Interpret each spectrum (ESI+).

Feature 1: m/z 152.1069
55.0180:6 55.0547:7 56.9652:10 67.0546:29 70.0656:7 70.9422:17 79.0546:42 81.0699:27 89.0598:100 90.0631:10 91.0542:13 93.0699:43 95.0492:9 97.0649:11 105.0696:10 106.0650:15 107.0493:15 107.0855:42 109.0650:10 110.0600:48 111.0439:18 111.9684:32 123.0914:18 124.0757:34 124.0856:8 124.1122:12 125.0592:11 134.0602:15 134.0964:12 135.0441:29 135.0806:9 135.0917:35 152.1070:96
Ion formula C9H14NO+; adduct and structure open. Estimated probability 0.99. RT = 1.9 min.
Peaks: m/z 152.1070 C9H14NO+ (precursor); m/z 135.0806 C9H11O+ (loss of NH3); m/z 134.0964 C9H12N+ (loss of H2O); m/z 124.1122 C8H14N+ (loss of CO); m/z 124.0757 C7H10NO+ (loss of C2H4); m/z 110.0600 C6H8NO+ (loss of C3H6); m/z 109.0650 C7H9O+ (loss of C2H5N); m/z 107.0855 C8H11+ (loss of CH3NO); m/z 107.0493 C7H7O+ (loss of C2H7N); m/z 106.0650 C7H8N+ (loss of C2H6O); m/z 105.0696 C8H9+ (loss of CH5NO); m/z 97.0649 C6H9O+ (loss of C3H5N); m/z 95.0492 C6H7O+ (loss of C3H7N); m/z 93.0699 C7H9+ (loss of C2H5NO); m/z 91.0542 C7H7+ (loss of C2H7NO); m/z 81.0699 C6H9+ (loss of C3H5NO); m/z 79.0546 C6H7+ (loss of C3H7NO); m/z 70.0656 C4H8N+ (loss of C5H6O); m/z 67.0546 C5H7+ (loss of C4H7NO); m/z 55.0547 C4H7+ (loss of C5H7NO); m/z 55.0180 C3H3O+ (loss of C6H11N)

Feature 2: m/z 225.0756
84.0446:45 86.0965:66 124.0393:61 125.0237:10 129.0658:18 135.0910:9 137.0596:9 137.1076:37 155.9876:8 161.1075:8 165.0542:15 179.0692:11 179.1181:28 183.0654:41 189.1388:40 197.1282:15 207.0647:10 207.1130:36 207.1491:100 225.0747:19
Precursor loses H2O to 207.0647, C2H2O to 183.0654, CH2O2 to 179.0692, C2H4O2 to 165.0542. Fragments with one fitting formula: 129.0658 C5H9N2O2+, 125.0237 C6H5O3+, 84.0446 C4H6NO+. Possible markers: 84.0446 (glutamate or glutamine fragment). RT = 1.8 min

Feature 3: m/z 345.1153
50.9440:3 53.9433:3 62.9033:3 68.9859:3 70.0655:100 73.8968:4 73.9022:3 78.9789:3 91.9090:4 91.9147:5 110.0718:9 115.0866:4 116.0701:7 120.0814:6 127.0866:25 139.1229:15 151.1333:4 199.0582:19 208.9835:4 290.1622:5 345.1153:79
Candidate ion formulas, none certain: C11H17N6O7+ (59% of fragment height). Precursor loses C6H10O4 to 199.0582. Fragments with one fitting formula: 139.1229 C8H15N2+, 127.0866 C6H11N2O+, 120.0814 C8H10N+, 116.0701 C5H10NO2+, 70.0655 C4H8N+. Possible markers: 70.0655 (proline immonium). RT = 1.9 min

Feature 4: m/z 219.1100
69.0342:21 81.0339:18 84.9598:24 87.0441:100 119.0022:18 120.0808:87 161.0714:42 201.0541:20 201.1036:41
Fragments with one fitting formula: 120.0808 C8H10N+, 87.0441 C4H7O2+, 81.0339 C5H5O+, 69.0342 C4H5O+. Possible markers: 120.0808 (phenylalanine immonium). RT = 1.3 min

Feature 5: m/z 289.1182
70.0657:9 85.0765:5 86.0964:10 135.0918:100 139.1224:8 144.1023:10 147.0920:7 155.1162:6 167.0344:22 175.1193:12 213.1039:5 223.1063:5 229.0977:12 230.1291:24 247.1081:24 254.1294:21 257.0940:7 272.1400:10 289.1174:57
Ion formula probably C15H17N2O4+. Estimated probability 0.64. RT = 1.3 min.
Peaks: m/z 289.1174 C15H17N2O4+ (precursor); m/z 247.1081 C13H15N2O3+ (loss of C2H2O); m/z 229.0977 C13H13N2O2+ (loss of C2H4O2); m/z 167.0344 C8H7O4+ (loss of C7H10N2); m/z 147.0920 C9H11N2+ (loss of C6H6O4); m/z 135.0918 C8H11N2+ (loss of C7H6O4); m/z 86.0964 C5H12N+; m/z 85.0765 C4H9N2+; m/z 70.0657 C4H8N+

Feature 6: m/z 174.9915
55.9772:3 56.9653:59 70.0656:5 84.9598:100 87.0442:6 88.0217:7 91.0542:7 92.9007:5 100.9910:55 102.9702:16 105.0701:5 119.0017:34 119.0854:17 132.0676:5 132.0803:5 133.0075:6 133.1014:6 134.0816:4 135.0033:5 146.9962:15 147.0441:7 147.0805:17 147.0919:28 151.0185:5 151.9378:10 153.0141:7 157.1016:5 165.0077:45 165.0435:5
Likely calcium adduct ion: CaC4H7O5+. Estimated probability 0.93. RT = 1.5 min

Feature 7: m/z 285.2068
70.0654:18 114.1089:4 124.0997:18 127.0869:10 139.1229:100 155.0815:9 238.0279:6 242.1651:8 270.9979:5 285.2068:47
Ion formula probably C17H25N4+. Estimated probability 0.52. RT = 1.6 min.
Peaks: m/z 285.2068 C17H25N4+ (precursor); m/z 242.1651 C15H20N3+ (loss of C2H5N); m/z 139.1229 C8H15N2+ (loss of C9H10N2); m/z 70.0654 C4H8N+

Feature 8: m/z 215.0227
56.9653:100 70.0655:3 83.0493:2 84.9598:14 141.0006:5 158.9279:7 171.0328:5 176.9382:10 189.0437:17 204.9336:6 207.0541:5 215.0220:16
Likely inorganic or metal-containing ion. Estimated probability 0.80. RT = 1.9 min

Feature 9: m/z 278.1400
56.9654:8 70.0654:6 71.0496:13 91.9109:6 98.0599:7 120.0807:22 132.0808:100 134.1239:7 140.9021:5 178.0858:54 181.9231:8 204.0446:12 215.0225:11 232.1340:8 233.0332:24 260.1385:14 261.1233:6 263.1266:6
Fragments with one fitting formula: 132.0808 C9H10N+, 120.0807 C8H10N+, 98.0599 C5H8NO+, 71.0496 C4H7O+, 70.0654 C4H8N+. Possible markers: 120.0807 (phenylalanine immonium). RT = 1.9 min

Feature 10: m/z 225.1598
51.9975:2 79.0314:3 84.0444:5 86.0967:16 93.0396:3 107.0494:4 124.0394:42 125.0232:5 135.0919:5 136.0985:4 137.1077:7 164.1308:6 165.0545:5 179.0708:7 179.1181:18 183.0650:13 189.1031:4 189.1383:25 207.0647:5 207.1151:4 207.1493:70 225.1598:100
Ion formula probably C12H21N2O2+. Estimated probability 0.89. RT = 1.8 min.
Peaks: m/z 225.1598 C12H21N2O2+ (precursor); m/z 207.1493 C12H19N2O+ (loss of H2O); m/z 189.1383 C12H17N2+ (loss of 2 H2O); m/z 179.1181 C10H15N2O+ (loss of C2H6O); m/z 137.1077 C8H13N2+ (loss of C4H8O2); m/z 135.0919 C8H11N2+ (loss of C4H10O2); m/z 124.0394 C6H6NO2+ (loss of C6H15N); m/z 107.0494 C7H7O+ (loss of C5H14N2O); m/z 86.0967 C5H12N+ (loss of C7H9NO2); m/z 84.0444 C4H6NO+ (loss of C8H15NO)

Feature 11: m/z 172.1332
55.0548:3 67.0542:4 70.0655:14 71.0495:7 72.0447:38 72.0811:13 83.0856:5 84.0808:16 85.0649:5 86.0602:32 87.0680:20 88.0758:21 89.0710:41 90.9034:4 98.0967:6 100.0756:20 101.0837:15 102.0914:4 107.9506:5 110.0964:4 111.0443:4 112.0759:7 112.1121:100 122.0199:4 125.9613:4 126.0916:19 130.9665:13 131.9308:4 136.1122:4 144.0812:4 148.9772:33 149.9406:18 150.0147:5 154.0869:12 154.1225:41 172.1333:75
C9H18NO2+; most likely C9H17NO2 as [M+H]+. No structure assigned. Estimated probability 0.84. RT = 1.6 min.
Peaks: m/z 172.1333 C9H18NO2+ (precursor); m/z 154.1225 C9H16NO+ (loss of H2O); m/z 136.1122 C9H14N+ (loss of 2 H2O); m/z 126.0916 C7H12NO+ (loss of C2H6O); m/z 112.1121 C7H14N+ (loss of C2H4O2); m/z 112.0759 C6H10NO+ (loss of C3H8O); m/z 102.0914 C5H12NO+ (loss of C4H6O); m/z 100.0756 C5H10NO+ (loss of C4H8O); m/z 98.0967 C6H12N+ (loss of C3H6O2); m/z 88.0758 C4H10NO+ (loss of C5H8O); m/z 86.0602 C4H8NO+ (loss of C5H10O); m/z 85.0649 C5H9O+ (loss of C4H9NO); m/z 84.0808 C5H10N+ (loss of C4H8O2); m/z 83.0856 C6H11+ (loss of C3H7NO2); m/z 72.0811 C4H10N+ (loss of C5H8O2); m/z 72.0447 C3H6NO+ (loss of C6H12O); m/z 71.0495 C4H7O+ (loss of C5H11NO); m/z 70.0655 C4H8N+ (loss of C5H10O2)

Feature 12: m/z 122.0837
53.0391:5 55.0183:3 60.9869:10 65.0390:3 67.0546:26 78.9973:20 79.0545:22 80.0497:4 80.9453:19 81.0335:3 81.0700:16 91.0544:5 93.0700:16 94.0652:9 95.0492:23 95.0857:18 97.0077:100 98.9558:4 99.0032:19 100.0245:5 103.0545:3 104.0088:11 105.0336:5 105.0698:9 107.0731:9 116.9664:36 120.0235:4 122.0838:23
Fragments with one fitting formula: 94.0652 C6H8N+, 93.0700 C7H9+, 81.0700 C6H9+, 79.0545 C6H7+, 67.0546 C5H7+. RT = 1.3 min

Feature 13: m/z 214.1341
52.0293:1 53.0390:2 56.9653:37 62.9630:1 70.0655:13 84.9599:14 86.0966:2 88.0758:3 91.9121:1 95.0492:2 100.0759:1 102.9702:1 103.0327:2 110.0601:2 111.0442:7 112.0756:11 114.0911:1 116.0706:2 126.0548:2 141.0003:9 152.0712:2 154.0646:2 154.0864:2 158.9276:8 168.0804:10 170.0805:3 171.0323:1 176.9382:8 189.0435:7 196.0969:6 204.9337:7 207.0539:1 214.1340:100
Fragments with one fitting formula: 86.0966 C5H12N+, 70.0655 C4H8N+. Possible markers: 70.0655 (proline immonium). RT = 1.9 min

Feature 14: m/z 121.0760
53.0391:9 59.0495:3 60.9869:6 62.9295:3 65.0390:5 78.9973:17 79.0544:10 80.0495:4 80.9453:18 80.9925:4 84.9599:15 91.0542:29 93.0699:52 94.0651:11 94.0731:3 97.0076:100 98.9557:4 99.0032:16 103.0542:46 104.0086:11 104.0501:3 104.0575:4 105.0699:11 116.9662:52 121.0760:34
C7H9N2+; most likely C7H8N2 as [M+H]+. No structure assigned. RT = 1.4 min

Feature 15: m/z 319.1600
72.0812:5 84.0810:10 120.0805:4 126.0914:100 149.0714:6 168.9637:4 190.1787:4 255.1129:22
Fragments with one fitting formula: 126.0914 C7H12NO+, 84.0810 C5H10N+. RT = 1.9 min

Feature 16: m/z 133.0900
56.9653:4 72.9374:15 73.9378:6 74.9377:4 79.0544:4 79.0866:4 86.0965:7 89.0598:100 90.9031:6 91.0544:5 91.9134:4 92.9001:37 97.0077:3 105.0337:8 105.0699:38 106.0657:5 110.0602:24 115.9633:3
Fragments with one fitting formula: 105.0699 C8H9+. RT = 1.8 min

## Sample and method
Organism: Homo sapiens
Acquired on: Q Exactive
Extract: 80% methanol
Time: 19:00 h
Material: saliva
Dataset: SEED - Saliva Dataset
Repository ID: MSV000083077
